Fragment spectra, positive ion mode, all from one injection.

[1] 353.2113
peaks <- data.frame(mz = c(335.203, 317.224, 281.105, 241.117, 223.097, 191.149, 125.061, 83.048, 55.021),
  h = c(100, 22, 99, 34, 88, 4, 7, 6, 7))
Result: Losses from the precursor: H2O to 335.203. By mass alone: 125.061 C7H9O2+. Eluted at 1146 s.

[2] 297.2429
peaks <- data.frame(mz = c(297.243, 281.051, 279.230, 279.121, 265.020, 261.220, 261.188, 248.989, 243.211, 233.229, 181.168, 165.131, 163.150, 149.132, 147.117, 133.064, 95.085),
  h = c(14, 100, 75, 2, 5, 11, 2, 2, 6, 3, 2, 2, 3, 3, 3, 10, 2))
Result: Ion formula C18H33O3+; adduct and structure open. Eluted at 1131 s.

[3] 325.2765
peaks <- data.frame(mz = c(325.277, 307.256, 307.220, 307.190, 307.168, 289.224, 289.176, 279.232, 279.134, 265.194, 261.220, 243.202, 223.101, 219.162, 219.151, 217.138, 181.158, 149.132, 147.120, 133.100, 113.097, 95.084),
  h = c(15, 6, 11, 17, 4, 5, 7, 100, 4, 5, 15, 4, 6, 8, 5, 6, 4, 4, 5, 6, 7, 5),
  ion = c("C20H37O3+ (precursor)", NA, NA, NA, NA, NA, NA, "C18H31O2+", NA, NA, "C18H29O+", NA, NA, NA, NA, NA, "C12H21O+", "C11H17+", NA, "C10H13+", "C7H13O+", "C7H11+"))
Result: Best ion formula, uncertain: C20H37O3+. A better scan would help confirm this. Eluted at 1148 s.

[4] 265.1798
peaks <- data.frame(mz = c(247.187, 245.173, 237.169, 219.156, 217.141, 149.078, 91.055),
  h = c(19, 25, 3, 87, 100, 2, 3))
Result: Best ion formula, uncertain: C14H26NaO3+. Another ion of the same compound would help confirm this. Much of the strong signal is not assigned to this ion. Eluted at 1150 s.

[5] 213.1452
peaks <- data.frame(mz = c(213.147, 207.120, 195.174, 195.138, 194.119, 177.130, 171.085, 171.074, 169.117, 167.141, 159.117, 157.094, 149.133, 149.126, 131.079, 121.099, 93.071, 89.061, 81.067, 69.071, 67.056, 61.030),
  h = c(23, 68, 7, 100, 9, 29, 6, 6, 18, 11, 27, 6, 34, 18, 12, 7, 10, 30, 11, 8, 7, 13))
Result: Losses from the precursor: CH2O2 to 167.141. By mass alone: 93.071 C7H9+, 89.061 C4H9O2+, 69.071 C5H9+, 67.056 C5H7+, 61.030 C2H5O2+. Commonly read as 89.061 (polyethylene glycol unit), though other structures fit. Eluted at 1146 s.

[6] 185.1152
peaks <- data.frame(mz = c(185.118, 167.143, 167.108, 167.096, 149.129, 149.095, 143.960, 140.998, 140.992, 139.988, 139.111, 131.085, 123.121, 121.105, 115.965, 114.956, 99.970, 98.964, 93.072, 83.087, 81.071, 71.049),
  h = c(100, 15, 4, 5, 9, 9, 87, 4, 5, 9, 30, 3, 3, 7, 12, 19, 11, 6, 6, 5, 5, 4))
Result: Losses from the precursor: 2 H2O to 149.095, CH2O2 to 139.111. Eluted at 1156 s.

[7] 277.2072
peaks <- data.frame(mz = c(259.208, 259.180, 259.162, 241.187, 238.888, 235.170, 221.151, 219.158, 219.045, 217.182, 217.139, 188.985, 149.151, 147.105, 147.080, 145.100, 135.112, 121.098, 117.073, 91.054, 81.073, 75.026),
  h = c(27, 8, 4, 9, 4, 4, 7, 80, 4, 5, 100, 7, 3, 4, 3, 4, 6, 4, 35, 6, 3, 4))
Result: Best ion formula, uncertain: C18H27O2+. What was isolated is the M+2 isotope of that ion. Eluted at 1153 s.

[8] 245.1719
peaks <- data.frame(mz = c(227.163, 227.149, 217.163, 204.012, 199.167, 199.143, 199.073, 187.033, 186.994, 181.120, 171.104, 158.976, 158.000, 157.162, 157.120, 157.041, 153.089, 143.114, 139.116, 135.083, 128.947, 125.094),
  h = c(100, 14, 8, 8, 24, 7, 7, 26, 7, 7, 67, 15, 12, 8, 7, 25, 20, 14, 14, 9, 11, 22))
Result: Losses from the precursor: H2O to 227.163, CH2O2 to 199.167. Eluted at 1148 s.

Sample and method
Instrument: TripleTOF 5600
Sample: run type: medium control; material: culture medium; treatment: 1 M NaCl (optimal); method: TripleTOF 5600+ positive, Phenyl-Hexyl nanoLC
Data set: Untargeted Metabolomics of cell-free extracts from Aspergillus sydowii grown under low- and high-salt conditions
